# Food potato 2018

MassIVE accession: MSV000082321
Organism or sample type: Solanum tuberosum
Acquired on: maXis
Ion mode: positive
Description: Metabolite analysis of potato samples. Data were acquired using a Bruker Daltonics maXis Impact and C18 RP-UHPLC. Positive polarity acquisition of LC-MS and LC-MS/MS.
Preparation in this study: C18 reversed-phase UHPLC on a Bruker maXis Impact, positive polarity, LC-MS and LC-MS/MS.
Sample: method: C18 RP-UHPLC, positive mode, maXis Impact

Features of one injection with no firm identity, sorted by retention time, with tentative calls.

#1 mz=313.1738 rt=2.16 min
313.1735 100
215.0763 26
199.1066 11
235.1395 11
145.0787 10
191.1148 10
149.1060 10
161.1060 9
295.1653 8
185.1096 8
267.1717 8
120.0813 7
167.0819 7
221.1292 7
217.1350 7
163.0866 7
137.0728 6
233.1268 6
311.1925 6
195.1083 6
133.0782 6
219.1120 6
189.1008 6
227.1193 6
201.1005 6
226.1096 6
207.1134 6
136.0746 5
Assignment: Ion formula probably C15H25N2O5+. A better scan would help confirm this. (p = 0.65).
Annotated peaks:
  120.0813 C8H10N+
  136.0746 C8H10NO+
  149.1060 C9H13N2+
  161.1060 C10H13N2+
  163.0866 C9H11N2O+
  167.0819 C8H11N2O2+
  199.1066 C9H15N2O3+
  201.1005 C12H13N2O+
  207.1134 C11H15N2O2+
  217.1350 C13H17N2O+ (loss of C2H8O4)
  219.1120 C12H15N2O2+ (loss of C3H10O3)
  221.1292 C12H17N2O2+ (loss of C3H8O3)
  227.1193 C14H15N2O+ (loss of CH10O4)
  233.1268 C13H17N2O2+ (loss of C2H8O3)
  267.1717 C14H23N2O3+ (loss of CH2O2)
  295.1653 C15H23N2O4+ (loss of H2O)
  313.1735 C15H25N2O5+ precursor

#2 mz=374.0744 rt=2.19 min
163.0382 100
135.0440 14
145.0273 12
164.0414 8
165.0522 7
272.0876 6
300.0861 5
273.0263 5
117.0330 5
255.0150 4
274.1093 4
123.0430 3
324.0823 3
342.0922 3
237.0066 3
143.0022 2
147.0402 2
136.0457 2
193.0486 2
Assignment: Formula candidates: C15H15F3N3O3S+ (score 0.70, explains 97%); C13H17N3O8P+ (score 0.11, explains 90%). Top candidate: [M+H]+ of C15H14F3N3O3S. Assuming C15H15F3N3O3S+: assigned ions: 300.0861 C14H13F3NO3+, 145.0273 C9H5O2+, 117.0330 C8H5O+.

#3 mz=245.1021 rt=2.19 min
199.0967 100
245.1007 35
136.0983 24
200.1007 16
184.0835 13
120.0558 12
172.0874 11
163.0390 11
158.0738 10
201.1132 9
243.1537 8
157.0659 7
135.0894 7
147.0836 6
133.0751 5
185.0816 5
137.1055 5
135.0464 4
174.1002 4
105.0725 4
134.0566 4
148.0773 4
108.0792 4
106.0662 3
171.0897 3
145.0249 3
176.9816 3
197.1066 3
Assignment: Precursor loses CH2O2 to 199.0967. Formula candidates: C11H17O6+ (score 0.69, explains 42%); C12H13N4O2+ (score 0.18, explains 50%). Top candidate: [M+H]+ of C11H16O6. Assuming C11H17O6+: fragments: 201.1132 C10H17O4+, 199.0967 C10H15O4+, 185.0816 C9H13O4+, 163.0390 C9H7O3+.

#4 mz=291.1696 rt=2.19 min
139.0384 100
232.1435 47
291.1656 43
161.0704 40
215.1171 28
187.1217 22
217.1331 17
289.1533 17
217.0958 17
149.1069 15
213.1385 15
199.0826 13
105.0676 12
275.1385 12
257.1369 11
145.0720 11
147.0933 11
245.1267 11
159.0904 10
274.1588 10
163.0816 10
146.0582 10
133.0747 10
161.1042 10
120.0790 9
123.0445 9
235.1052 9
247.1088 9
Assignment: Ion C16H23N2O3+, likely [M+H]+ of C16H22N2O3; structure open. (p = 0.86).
Annotated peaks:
  123.0445 C7H7O2+
  133.0747 C8H9N2+
  139.0384 C7H7O3+
  149.1069 C9H13N2+
  159.0904 C10H11N2+
  161.0704 C9H9N2O+
  187.1217 C12H15N2+
  213.1385 C14H17N2+ (loss of C2H6O3)
  215.1171 C13H15N2O+ (loss of C3H8O2)
  217.0958 C12H13N2O2+ (loss of C4H10O)
  217.1331 C13H17N2O+ (loss of C3H6O2)
  245.1267 C14H17N2O2+ (loss of C2H6O)
  247.1088 C13H15N2O3+ (loss of C3H8)
  275.1385 C15H19N2O3+ (loss of CH4)

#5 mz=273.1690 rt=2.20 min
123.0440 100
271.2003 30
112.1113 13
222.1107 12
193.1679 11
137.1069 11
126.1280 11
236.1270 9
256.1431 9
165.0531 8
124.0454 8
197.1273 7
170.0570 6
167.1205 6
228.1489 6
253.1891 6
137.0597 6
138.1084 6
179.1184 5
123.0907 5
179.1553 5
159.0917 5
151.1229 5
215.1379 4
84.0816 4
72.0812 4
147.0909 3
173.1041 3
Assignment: Low-mass fragments fit 137.1069 C8H13N2+, 126.1280 C8H16N+, 112.1113 C7H14N+.

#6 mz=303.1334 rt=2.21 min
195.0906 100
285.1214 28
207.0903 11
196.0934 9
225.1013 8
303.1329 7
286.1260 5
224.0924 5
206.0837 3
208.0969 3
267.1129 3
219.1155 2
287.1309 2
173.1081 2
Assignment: [M+H]+ of C16H18N2O4; best candidate, uncertain: Aspergillspin B, OCC(O)C(O)CC(O)c1nccc2c1[nH]c1ccccc12. Likely class: Harmala alkaloids. (p = 0.61).
Ranked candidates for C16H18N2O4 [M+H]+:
  0.61 Aspergillspin B, OCC(O)C(O)CC(O)c1nccc2c1[nH]c1ccccc12
  0.39 not listed
Annotated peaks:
  195.0906 C13H11N2+
  207.0903 C14H11N2+ (loss of C2H8O4)
  224.0924 C11H14NO4+ (loss of C5H5N)
  225.1013 C14H13N2O+ (loss of C2H6O3)
  285.1214 C16H17N2O3+ (loss of H2O)
  303.1329 C16H19N2O4+ precursor

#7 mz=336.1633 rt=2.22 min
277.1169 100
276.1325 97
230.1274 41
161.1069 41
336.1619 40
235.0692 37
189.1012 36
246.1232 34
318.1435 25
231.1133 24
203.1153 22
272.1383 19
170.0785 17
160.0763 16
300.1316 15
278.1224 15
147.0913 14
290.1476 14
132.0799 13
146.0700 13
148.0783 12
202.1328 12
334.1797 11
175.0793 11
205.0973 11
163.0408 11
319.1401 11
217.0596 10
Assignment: Probably not a sample metabolite as such: calcium adduct ion, CaC17H28O4+. (p = 0.67)

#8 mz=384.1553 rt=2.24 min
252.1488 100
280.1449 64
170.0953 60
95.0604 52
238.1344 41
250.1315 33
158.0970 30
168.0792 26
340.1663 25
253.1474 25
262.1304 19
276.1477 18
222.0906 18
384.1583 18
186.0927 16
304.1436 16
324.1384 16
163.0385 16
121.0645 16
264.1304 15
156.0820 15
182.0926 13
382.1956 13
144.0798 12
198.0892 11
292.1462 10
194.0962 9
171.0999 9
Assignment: Probably not a sample metabolite as such: calcium adduct ion, CaC16H28N2O6+. (p = 0.57)

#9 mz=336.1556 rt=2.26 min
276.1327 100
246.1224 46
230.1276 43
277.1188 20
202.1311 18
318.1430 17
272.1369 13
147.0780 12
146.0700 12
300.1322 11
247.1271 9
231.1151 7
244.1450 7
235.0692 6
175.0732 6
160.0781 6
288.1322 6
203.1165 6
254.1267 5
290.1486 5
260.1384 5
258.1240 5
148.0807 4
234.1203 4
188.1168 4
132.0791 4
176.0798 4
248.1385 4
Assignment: Formula candidates: C16H22N3O5+ (score 0.66, explains 93%). Top candidate: [M+H]+ of C16H21N3O5. Assuming C16H22N3O5+: peaks explained: 318.1430 C16H20N3O4+, 300.1322 C16H18N3O3+, 290.1486 C15H20N3O3+, 288.1322 C15H18N3O3+, 277.1188 C14H17N2O4+, 276.1327 C14H18N3O3+, 260.1384 C14H18N3O2+, 258.1240 C14H16N3O2+, 254.1267 C15H16N3O+, 248.1385 C13H18N3O2+, 246.1224 C13H16N3O2+, 244.1450 C14H18N3O+, 235.0692 C11H11N2O4+, 230.1276 C13H16N3O+, 203.1165 C12H15N2O+, 188.1168 C11H14N3+, 146.0700 C8H8N3+.

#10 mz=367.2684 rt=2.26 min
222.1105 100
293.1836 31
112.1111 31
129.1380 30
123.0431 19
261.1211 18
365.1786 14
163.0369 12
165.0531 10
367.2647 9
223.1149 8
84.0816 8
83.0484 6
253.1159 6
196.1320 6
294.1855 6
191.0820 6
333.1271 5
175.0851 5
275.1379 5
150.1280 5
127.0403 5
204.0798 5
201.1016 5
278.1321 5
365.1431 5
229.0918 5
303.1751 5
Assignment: [M+H]+ of C19H34N4O3; a weak lead is NCCCNCCCCNCCCNC(=O)CCc1ccc(O)c(O)c1 or something close to it. Likely class: Phenols. (p = 0.52).
Ranked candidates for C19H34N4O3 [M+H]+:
  0.46 NCCCNCCCCNCCCNC(=O)CCc1ccc(O)c(O)c1
  0.05 NCCCNCCCCN(CCCN)C(=O)CCc1ccc(O)c(O)c1
  0.49 not listed
Annotated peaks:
  83.0484 C5H7O+
  84.0816 C5H10N+
  112.1111 C7H14N+
  123.0431 C7H7O2+
  129.1380 C7H17N2+
  150.1280 C10H16N+
  175.0851 C10H11N2O+
  191.0820 C10H11N2O2+
  196.1320 C11H18NO2+
  201.1016 C12H13N2O+
  293.1836 C16H25N2O3+ (loss of C3H10N2)

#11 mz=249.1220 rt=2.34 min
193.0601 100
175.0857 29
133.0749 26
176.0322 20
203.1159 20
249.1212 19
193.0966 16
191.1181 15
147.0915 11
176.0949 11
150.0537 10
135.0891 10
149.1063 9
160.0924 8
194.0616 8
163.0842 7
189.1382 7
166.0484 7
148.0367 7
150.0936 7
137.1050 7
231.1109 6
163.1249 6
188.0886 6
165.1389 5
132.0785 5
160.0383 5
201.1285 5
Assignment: Ion formula probably C13H17N2O3+. (p = 0.60).
Annotated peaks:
  133.0749 C8H9N2+
  147.0915 C9H11N2+
  149.1063 C9H13N2+
  150.0537 C8H8NO2+ (loss of C5H9NO)
  160.0383 C9H6NO2+ (loss of C4H11NO)
  165.1389 C10H17N2+ (loss of C3O3)
  166.0484 C8H8NO3+ (loss of C5H9N)
  175.0857 C10H11N2O+ (loss of C3H6O2)
  191.1181 C11H15N2O+ (loss of C2H2O2)
  193.0601 C9H9N2O3+ (loss of C4H8)
  193.0966 C10H13N2O2+ (loss of C3H4O)
  231.1109 C13H15N2O2+ (loss of H2O)
  249.1212 C13H17N2O3+ precursor

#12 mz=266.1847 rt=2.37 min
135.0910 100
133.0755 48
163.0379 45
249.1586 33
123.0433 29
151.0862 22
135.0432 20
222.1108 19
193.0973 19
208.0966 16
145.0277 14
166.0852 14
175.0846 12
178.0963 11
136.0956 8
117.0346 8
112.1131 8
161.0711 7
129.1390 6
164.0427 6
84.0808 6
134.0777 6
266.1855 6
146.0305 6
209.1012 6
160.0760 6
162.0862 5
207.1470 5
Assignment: Ion formula probably C14H24N3O2+. (p = 0.78).
Annotated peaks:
  84.0808 C5H10N+
  112.1131 C7H14N+
  117.0346 C8H5O+
  123.0433 C7H7O2+
  129.1390 C7H17N2+
  133.0755 C8H9N2+
  135.0432 C8H7O2+
  135.0910 C8H11N2+
  145.0277 C9H5O2+
  151.0862 C8H11N2O+
  166.0852 C9H12NO2+
  178.0963 C9H12N3O+ (loss of C5H12O)
  193.0973 C10H13N2O2+ (loss of C4H11N)
  249.1586 C14H21N2O2+ (loss of NH3)
  266.1855 C14H24N3O2+ precursor

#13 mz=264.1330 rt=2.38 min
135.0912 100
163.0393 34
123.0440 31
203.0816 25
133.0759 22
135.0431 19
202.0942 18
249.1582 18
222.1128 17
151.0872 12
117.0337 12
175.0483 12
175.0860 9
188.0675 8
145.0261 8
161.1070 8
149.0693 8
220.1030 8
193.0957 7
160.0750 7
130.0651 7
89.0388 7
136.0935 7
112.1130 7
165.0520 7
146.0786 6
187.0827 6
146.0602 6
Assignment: Precursor loses C5H7NO3 to 135.0912. Low-mass fragments fit 161.1070 C10H13N2+, 135.0912 C8H11N2+, 130.0651 C9H8N+, 112.1130 C7H14N+, 89.0388 C7H5+. Formula candidates: C13H18N3O3+ (score 0.43, explains 75%).

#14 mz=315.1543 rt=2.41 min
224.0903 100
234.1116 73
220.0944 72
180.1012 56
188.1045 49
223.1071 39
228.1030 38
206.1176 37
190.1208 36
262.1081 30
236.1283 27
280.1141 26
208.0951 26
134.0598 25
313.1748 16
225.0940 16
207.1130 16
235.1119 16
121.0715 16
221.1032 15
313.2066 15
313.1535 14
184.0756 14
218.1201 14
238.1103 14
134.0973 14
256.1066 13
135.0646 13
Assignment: Precursor loses C3H9NO2 to 224.0903. Low-mass fragments fit 134.0973 C9H12N+. Formula candidates: C14H23N2O6+ (score 0.35, explains 82%).

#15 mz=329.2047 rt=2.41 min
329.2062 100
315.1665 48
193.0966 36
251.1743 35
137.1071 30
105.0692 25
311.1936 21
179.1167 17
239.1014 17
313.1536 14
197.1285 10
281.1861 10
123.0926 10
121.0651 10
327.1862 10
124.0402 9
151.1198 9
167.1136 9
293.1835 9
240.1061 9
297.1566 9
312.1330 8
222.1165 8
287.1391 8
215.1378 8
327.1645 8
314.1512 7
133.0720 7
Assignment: Ion formula probably C16H29N2O5+. A better scan would help confirm this.
